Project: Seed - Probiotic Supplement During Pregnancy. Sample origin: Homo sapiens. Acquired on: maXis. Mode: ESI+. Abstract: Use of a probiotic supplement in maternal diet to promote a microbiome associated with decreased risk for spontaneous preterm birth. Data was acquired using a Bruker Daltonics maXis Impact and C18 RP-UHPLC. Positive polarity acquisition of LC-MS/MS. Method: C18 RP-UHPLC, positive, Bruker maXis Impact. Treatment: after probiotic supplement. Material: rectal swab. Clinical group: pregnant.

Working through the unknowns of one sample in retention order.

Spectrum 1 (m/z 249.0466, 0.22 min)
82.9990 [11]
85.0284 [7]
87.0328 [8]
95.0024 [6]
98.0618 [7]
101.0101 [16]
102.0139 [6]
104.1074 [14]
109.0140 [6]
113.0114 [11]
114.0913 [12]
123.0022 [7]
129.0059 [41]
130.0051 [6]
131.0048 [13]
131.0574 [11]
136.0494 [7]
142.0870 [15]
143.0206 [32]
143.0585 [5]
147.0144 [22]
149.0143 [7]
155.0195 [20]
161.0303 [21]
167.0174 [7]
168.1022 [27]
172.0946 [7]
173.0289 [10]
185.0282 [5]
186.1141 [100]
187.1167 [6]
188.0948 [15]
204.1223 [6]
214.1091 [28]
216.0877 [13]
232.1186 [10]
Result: Unknown.

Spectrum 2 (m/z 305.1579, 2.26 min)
137.0610 [11] = C8H9O2+ (C4H17NaO5 lost)
138.0652 [1]
181.0491 [1]
222.9955 [1]
305.1578 [100] = precursor
Result: [M+Na]+ of C12H26O7, probably Hexaethylene glycol, OCCOCCOCCOCCOCCOCCO. This ion alone may not settle the call.

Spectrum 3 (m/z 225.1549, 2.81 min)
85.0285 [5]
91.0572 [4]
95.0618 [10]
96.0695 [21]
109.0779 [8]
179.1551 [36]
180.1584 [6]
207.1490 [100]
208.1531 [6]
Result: Unassigned.

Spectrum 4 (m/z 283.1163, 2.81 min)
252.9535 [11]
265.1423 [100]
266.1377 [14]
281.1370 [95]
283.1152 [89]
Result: Best ion formula, uncertain: C12H20NaO6+. This ion alone may not settle the call.

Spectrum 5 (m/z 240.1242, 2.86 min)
105.0340 [11] = C7H5O+ (C5H13NO3 lost)
111.0339 [5]
126.0565 [100] = C6H8NO2+ (C6H10O2 lost)
127.0594 [5]
149.0975 [9] = C10H13O+ (C2H5NO3 lost)
240.1241 [38] = precursor
Result: C12H18NO4+; most likely C12H17NO4 as [M+H]+. No structure assigned.

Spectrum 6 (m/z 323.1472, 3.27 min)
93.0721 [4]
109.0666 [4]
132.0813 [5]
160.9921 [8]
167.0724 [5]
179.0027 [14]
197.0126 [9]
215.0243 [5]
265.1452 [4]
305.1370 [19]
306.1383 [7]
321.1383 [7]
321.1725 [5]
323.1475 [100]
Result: Losses from the precursor: H2O to 305.1370. By mass alone: 109.0666 C7H9O+.

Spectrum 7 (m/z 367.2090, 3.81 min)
135.0804 [3] = C9H11O+
167.0681 [5] = C7H12NaO3+
211.0672 [3]
229.0735 [5]
233.1156 [11] = C12H18NaO3+ (C6H14O3 lost)
234.0672 [3]
244.0866 [3]
247.0842 [6]
251.1265 [68] = C12H20NaO4+ (C6H12O2 lost)
252.1297 [9]
265.1436 [5]
291.1541 [4] = C15H24NaO4+ (C3H8O2 lost)
293.1379 [8] = C14H22NaO5+ (C4H10O lost)
307.1548 [5] = C15H24NaO5+ (C3H8O lost)
309.1668 [4]
310.1690 [3]
331.1835 [4]
349.1983 [26] = C18H30NaO5+ (H2O lost)
350.2004 [6]
351.1704 [3]
351.2081 [3]
365.1564 [10]
365.1931 [44]
367.2097 [100] = precursor
Result: Best ion formula, uncertain: C18H32NaO6+.

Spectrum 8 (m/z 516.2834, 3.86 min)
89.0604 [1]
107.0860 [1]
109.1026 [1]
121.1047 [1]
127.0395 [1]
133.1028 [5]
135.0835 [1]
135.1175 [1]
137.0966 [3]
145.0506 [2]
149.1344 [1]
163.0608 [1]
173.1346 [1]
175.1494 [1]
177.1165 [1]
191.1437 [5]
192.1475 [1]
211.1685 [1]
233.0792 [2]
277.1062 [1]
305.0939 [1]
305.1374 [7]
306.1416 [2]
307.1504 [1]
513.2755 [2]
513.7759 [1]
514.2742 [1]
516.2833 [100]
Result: By mass alone: 149.1344 C11H17+, 109.1026 C8H13+, 89.0604 C4H9O2+. Often a marker: 89.0604 (polyethylene glycol unit); isomers are possible.

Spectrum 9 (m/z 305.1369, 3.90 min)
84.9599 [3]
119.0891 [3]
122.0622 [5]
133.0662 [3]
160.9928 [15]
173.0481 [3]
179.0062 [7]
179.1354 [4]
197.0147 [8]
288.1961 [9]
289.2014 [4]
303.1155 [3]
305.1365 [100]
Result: Best ion formula, uncertain: C15H22NaO5+. A better scan would help confirm this.

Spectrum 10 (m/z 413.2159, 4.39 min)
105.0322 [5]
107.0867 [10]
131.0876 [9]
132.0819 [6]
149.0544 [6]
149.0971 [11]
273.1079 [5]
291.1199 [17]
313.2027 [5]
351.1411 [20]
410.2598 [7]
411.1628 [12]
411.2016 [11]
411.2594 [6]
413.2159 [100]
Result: Best ion formula, uncertain: C19H34NaO8+. This ion alone may not settle the call.

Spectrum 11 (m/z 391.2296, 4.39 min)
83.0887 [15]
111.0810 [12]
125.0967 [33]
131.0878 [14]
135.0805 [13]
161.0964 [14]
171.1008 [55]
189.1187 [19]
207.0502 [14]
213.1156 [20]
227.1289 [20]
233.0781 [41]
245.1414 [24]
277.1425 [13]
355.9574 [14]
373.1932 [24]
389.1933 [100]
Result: Best ion formula, uncertain: C19H35O8+. A better scan would help confirm this.

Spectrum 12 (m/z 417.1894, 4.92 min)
107.0882 [4]
149.0620 [3]
157.0882 [3]
207.0976 [8] = C10H16NaO3+
208.1038 [4]
211.0616 [6] = C10H11O5+
215.0578 [3] = C9H11O6+
229.0768 [6]
233.0805 [54]
234.0818 [8]
235.9960 [3]
247.0819 [5]
263.0881 [4] = C12H16NaO5+ (C9H14O2 lost)
297.1709 [5]
399.1772 [13] = C21H28NaO6+ (H2O lost)
415.2654 [4]
417.1889 [100] = precursor
Result: C21H30NaO7+; most likely C21H30O7 as [M+Na]+. No structure assigned.

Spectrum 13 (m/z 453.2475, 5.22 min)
126.1001 [4] = C4H13N3Na+
149.0636 [4]
163.1103 [6]
201.1307 [5] = C6H18N4NaO2+
209.1174 [5]
210.1304 [4] = C15H16N+
227.1274 [7]
451.2661 [24]
453.2464 [100] = precursor
Result: Best ion formula, uncertain: C23H34N4NaO4+. This ion alone may not settle the call.

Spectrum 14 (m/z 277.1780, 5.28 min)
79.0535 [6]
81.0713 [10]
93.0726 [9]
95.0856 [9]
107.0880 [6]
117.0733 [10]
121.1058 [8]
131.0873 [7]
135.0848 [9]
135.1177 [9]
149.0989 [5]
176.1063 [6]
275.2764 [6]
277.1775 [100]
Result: Best ion formula, uncertain: C15H26NaO3+. A better scan would help confirm this.

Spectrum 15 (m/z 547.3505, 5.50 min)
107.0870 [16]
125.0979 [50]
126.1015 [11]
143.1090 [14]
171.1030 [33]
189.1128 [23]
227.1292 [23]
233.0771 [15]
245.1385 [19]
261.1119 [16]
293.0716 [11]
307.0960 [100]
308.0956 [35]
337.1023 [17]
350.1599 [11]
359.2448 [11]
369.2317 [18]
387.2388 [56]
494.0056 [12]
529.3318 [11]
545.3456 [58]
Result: By mass alone: 125.0979 C8H13O+, 107.0870 C8H11+.

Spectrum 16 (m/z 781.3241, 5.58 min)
131.0874 [2] = C10H11+
195.1171 [3]
279.1759 [9] = C20H23O+
280.1826 [3]
339.1950 [6]
361.1808 [2]
541.2396 [3]
601.2602 [10] = C30H42NaO11+ (C6H12O6 lost)
602.2667 [2]
661.2805 [17]
662.2864 [7]
721.3043 [43] = C34H50NaO15+ (C2H4O2 lost)
722.3077 [17]
723.3084 [5]
724.3148 [2]
779.4076 [3]
779.4557 [4]
781.3235 [100] = precursor
Result: C36H54NaO17+; most likely C36H54O17 as [M+Na]+. No structure assigned. A better scan would help confirm this.
